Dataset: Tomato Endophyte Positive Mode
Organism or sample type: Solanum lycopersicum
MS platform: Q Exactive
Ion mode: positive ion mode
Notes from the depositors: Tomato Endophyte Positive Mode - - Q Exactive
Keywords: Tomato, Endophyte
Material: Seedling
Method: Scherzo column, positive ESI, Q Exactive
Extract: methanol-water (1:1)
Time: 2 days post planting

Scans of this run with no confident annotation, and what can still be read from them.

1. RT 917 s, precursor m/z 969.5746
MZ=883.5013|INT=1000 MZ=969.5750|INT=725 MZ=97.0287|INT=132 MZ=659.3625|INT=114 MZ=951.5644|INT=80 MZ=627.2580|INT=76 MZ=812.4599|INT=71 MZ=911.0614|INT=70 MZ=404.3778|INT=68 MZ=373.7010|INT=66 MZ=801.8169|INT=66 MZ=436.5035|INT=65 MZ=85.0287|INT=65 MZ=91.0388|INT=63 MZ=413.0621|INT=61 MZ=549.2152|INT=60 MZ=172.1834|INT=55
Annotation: Low-mass fragments fit 97.0287 C5H5O2+, 91.0388 C3H7O3+, 85.0287 C4H5O2+.

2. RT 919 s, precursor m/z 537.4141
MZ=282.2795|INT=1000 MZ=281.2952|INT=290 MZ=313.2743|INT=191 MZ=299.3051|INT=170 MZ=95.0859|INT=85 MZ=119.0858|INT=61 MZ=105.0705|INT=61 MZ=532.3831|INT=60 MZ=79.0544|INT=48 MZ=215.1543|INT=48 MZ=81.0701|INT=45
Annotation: Low-mass fragments fit 119.0858 C9H11+, 105.0705 C8H9+, 95.0859 C7H11+.

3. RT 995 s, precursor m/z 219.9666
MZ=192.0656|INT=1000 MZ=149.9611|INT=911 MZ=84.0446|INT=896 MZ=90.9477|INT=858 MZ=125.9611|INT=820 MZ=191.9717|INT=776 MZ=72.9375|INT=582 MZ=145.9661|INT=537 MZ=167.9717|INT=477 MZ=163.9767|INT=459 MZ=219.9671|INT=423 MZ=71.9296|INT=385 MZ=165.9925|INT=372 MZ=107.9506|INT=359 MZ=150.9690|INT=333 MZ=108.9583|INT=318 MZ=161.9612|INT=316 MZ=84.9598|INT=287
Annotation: Likely inorganic or metal-containing ion.

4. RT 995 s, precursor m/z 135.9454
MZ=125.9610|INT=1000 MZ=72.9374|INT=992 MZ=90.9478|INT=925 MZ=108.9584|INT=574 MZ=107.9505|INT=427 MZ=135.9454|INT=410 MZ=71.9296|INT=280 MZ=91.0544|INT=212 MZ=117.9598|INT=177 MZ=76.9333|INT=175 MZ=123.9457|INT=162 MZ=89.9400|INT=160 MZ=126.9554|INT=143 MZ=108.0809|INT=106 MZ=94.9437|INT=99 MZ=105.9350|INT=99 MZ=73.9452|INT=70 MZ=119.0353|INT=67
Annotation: Likely inorganic or metal-containing ion.

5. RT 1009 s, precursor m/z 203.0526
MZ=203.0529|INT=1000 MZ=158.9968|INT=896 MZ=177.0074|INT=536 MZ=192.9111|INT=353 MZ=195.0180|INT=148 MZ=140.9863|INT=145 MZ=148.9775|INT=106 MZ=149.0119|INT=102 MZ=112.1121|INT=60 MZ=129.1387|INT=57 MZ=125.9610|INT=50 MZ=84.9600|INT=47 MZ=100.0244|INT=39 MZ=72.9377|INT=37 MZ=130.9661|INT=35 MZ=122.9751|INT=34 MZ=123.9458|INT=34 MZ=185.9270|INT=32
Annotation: Not annotated.

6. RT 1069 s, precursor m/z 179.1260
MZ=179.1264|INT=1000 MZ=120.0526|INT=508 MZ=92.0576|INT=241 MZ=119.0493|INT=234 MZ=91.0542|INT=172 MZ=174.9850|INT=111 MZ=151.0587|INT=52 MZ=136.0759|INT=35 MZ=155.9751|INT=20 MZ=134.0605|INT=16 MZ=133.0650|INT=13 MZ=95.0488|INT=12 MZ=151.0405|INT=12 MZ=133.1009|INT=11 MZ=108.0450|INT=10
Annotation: Composition C11H16NO+; not identified further. What was isolated is the M+1 isotope of that ion.

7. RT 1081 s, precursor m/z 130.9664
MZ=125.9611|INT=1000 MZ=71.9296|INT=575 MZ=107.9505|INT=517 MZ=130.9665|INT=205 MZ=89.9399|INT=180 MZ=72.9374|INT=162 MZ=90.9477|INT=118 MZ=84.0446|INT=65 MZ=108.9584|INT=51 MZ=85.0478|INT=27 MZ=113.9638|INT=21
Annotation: Likely inorganic or metal-containing ion.
